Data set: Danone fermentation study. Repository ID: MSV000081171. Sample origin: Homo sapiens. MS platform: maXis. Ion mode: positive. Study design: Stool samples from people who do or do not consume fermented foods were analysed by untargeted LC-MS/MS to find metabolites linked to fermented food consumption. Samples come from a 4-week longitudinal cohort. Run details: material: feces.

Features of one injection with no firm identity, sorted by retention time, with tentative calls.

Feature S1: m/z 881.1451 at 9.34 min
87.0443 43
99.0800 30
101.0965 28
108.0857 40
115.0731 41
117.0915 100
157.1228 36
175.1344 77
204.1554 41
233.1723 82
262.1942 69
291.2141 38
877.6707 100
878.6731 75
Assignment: Small ions: 157.1228 C9H17O2+, 117.0915 C6H13O2+, 101.0965 C6H13O+, 87.0443 C4H7O2+. Formula: undetermined. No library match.

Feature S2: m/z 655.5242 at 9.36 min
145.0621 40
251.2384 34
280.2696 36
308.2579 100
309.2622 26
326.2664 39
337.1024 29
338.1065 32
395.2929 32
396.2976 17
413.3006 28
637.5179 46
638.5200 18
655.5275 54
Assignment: C37H71N2O7+; most likely C37H70N2O7 as [M+H]+. No structure assigned. Class: Carboxylic acids and derivatives. Confidence 0.85.
Peak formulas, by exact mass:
- 655.5275 C37H71N2O7+ (precursor)
- 637.5179 C37H69N2O6+ loss of H2O
- 413.3006 C22H41N2O5+
- 396.2976 C19H42NO7+
- 395.2929 C22H39N2O4+
- 308.2579 C19H34NO2+
- 251.2384 C17H31O+
Candidates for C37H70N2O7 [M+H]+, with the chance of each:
- 21% CC(C)CCCCCCCCCCCC(=O)OC(CCCCCCCCCCCC(C)C)CC(=O)NCC(=O)NC(CO)C(=O)O
- 16% NAGlySer 15:0/17:0, CCCCCCCCCCCCCCC(=O)OC(CCCCCCCC)CCCCCCCC(=O)NCC(=O)NC(CO)C(=O)O
- 6% CCCC(C)CCCCCCCCCC(CC(=O)NCC(=O)NC(CO)C(=O)O)OC(=O)CCCCCCCCCCCC(C)C
- 3% CCCCCCCCCCCCCCCCCCCCC(=O)OC(CCCC)CCCCCC(=O)NCC(=O)NC(CO)C(=O)O
- 54% other

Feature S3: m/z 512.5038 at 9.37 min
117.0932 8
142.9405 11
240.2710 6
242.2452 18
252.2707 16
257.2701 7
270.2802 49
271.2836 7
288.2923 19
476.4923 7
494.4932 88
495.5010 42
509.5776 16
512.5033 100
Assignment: Best ion formula, uncertain: C32H66NO3+. A better scan would help confirm this. Confidence 0.89.
Peak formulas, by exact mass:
- 512.5033 C32H66NO3+ (precursor)
- 494.4932 C32H64NO2+ loss of H2O
- 270.2802 C17H36NO+

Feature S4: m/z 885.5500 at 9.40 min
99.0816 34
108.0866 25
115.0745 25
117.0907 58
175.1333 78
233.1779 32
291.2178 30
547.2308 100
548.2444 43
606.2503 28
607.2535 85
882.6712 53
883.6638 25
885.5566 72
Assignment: C55H73N4O6+; most likely C55H72N4O6 as [M+H]+. No structure assigned. Class: Tetrapyrroles and derivatives. Confidence 0.73.
Peak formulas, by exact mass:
- 885.5566 C55H73N4O6+ (precursor)
- 607.2535 C35H35N4O6+
- 606.2503 C35H34N4O6+•
- 548.2444 C35H34NO5+
- 233.1779 C15H23NO+•
- 175.1333 C9H19O3+
- 117.0907 C6H13O2+
Candidates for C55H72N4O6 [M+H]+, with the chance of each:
- 16% C=CC1=C(C)C2=NC1=CC1=NC(=C(CC)C1=CO)C=c1[nH]c3c(c1C)C(=O)C(C(=O)OC)C=3C1=NC(=C2)C(C)C1CCC(=O)OCC=C(C)CCCC(C)CCCC(C)CCCC(C)C
- 7% C=CC1=C(C)C2=NC1=CC1=NC(=CC3=NC4=C(C5=NC(=C2)C(C)C5CCC(=O)OCC=C(C)CCCC(C)CCCC(C)CCCC(C)C)C(O)(C(=O)OC)C(=O)C4=C3C)C(CC)=C1C
- 3% C=CC1=C2C=C3N=C(C=c4[nH]c5c(c4C)C(=O)C(C(=O)OC)C=5C4=NC(=CC(=N2)C1=CO)C(C)C4CCC(=O)OCC=C(C)CCCC(C)CCCC(C)CCCC(C)C)C(CC)=C3C
- 74% other

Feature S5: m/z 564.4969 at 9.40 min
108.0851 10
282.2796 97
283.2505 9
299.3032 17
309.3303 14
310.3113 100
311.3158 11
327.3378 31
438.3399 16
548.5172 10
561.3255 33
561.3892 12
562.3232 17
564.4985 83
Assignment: Best ion formula, uncertain: C35H66NO4+. A better scan would help confirm this. Confidence 0.80.
Peak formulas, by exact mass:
- 564.4985 C35H66NO4+ (precursor)
- 310.3113 C20H40NO+
- 282.2796 C18H36NO+
Candidates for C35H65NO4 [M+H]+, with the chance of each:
- 10% CCCCCCCCCCCCCC=CC(O)C1COC(=O)N1C(=O)CCCCCCCCCCCCCCC
- 90% other

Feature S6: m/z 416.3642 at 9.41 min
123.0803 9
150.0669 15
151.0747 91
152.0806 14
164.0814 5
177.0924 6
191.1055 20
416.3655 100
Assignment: Candidate ion formulas, none certain: C26H46N3O+ 0.35. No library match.

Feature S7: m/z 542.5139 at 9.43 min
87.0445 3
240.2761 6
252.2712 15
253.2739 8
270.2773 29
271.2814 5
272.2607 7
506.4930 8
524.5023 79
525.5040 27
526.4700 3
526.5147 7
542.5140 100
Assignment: Tentatively the lipid Cer 33:0;O3 (C33H67NO4, [M+H]+). A better scan would help confirm this. Confidence 0.69.
Peak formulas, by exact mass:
- 542.5140 C33H68NO4+ (precursor)
- 524.5023 C33H66NO3+ loss of H2O
- 506.4930 C33H64NO2+ loss of 2 H2O
- 87.0445 C4H7O2+

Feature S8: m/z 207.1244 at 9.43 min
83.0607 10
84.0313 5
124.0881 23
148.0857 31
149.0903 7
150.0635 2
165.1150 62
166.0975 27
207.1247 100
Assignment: Ion formula C10H15N4O+; adduct and structure open.

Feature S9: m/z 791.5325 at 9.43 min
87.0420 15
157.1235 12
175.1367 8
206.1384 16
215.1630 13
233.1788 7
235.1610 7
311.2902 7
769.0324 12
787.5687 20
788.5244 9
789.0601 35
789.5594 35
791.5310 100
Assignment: Small ions: 157.1235 C9H17O2+. Formula: undetermined. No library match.

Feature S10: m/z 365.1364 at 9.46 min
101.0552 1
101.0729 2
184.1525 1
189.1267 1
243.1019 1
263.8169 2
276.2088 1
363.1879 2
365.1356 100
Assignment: Best ion formula, uncertain: C20H22NaO5+. A better scan would help confirm this.

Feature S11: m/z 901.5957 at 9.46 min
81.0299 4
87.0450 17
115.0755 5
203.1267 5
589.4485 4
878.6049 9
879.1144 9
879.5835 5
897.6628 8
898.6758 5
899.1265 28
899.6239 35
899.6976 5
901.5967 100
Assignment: Small ions: 87.0450 C4H7O2+. Formula: undetermined. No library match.

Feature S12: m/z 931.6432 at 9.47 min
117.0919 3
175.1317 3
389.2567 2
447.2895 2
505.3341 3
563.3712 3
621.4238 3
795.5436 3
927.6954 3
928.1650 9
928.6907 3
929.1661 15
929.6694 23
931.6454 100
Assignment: Small ions: 117.0919 C6H13O2+. Formula: undetermined. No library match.

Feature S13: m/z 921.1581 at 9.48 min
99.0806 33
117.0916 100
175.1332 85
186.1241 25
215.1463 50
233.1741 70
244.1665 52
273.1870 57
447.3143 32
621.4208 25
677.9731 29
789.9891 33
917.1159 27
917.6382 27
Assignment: Small ions: 117.0916 C6H13O2+. Formula: undetermined. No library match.

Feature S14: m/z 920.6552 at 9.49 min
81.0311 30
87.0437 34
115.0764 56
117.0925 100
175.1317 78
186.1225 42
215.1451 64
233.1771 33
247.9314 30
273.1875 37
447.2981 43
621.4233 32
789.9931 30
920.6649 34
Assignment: Small ions: 115.0764 C6H11O2+, 87.0437 C4H7O2+. Formula: undetermined. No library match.

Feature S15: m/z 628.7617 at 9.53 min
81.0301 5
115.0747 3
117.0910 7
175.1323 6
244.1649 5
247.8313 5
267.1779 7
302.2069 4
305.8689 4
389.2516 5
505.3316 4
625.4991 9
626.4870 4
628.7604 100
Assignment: Likely inorganic or metal-containing ion. A better scan would help confirm this. Confidence 0.78.

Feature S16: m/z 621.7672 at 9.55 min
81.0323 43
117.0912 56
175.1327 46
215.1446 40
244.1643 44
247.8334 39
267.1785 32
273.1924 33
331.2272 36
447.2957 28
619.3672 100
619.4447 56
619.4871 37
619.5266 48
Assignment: Formula: undetermined. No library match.

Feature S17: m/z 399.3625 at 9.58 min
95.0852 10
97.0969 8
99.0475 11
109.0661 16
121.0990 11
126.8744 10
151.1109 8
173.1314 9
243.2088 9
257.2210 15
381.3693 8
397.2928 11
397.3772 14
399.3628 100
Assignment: Ion formula C28H47O+; adduct and structure open. A better scan would help confirm this.

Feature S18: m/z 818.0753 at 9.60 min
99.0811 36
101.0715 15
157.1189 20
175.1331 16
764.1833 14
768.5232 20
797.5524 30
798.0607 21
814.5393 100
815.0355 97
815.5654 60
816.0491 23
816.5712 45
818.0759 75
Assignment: Small ions: 101.0715 C4H9N2O+, 99.0811 C6H11O+. Formula: undetermined. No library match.

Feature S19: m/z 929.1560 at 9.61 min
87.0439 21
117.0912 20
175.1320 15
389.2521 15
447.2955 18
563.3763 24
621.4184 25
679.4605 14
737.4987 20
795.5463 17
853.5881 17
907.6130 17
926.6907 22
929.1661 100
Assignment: Small ions: 87.0439 C4H7O2+. Formula: undetermined. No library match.

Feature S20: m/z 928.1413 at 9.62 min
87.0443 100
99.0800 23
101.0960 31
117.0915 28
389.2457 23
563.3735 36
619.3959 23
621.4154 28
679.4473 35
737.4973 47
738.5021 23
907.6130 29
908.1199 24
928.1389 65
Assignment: Small ions: 117.0915 C6H13O2+, 87.0443 C4H7O2+. Formula: undetermined. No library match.

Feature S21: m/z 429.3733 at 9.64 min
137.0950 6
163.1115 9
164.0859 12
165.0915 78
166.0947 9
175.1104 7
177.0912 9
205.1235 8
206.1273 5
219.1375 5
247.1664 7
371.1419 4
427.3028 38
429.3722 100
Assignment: Ion formula C29H49O2+; adduct and structure open. A better scan would help confirm this. Confidence 0.97.
Peak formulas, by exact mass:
- 429.3722 C29H49O2+ (precursor)
- 219.1375 C14H19O2+
- 205.1235 C13H17O2+
- 177.0912 C11H13O2+
- 165.0915 C10H13O2+
- 163.1115 C11H15O+

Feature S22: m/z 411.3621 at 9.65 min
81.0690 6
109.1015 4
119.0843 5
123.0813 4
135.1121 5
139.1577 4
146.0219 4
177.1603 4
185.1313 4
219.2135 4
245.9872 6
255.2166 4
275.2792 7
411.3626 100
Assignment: Ion formula C29H47O+; adduct and structure open. A better scan would help confirm this.

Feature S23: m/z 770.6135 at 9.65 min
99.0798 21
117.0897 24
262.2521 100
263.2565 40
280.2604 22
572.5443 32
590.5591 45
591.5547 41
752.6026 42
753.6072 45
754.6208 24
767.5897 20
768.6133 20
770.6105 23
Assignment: Ion formula C44H84NO9+; adduct and structure open. A better scan would help confirm this.

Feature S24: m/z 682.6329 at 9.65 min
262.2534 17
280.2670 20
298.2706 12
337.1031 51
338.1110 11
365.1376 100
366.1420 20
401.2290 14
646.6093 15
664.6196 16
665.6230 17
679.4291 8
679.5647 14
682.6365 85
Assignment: Ion formula C42H84NO5+; adduct and structure open.

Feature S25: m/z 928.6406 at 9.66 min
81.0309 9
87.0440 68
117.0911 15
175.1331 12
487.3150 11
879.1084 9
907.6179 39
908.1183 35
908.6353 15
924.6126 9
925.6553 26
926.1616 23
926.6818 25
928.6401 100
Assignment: Mass differences fit HF to 908.6353. Small ions: 87.0440 C4H7O2+. Formula: undetermined. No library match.

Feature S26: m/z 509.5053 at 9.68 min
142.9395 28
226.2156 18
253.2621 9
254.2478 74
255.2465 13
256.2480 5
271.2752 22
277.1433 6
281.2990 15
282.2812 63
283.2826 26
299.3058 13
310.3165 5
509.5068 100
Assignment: Best ion formula, uncertain: C32H65N2O2+. A better scan would help confirm this.

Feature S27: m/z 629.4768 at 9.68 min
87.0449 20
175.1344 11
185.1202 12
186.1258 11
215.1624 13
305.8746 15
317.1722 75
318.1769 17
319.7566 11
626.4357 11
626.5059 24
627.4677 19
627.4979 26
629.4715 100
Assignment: Small ions: 87.0449 C4H7O2+. Formula: undetermined. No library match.

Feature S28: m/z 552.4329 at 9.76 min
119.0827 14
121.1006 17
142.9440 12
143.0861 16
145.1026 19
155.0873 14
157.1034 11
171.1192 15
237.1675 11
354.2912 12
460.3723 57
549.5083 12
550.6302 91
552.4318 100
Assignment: Small ions: 143.0861 C11H11+, 121.1006 C9H13+. Formula: undetermined. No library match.

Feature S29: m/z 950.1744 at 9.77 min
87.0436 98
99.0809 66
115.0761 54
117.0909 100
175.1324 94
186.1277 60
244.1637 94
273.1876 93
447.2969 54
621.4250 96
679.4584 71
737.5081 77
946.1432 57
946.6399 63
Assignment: Small ions: 115.0761 C6H11O2+, 99.0809 C6H11O+, 87.0436 C4H7O2+. Formula: undetermined. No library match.
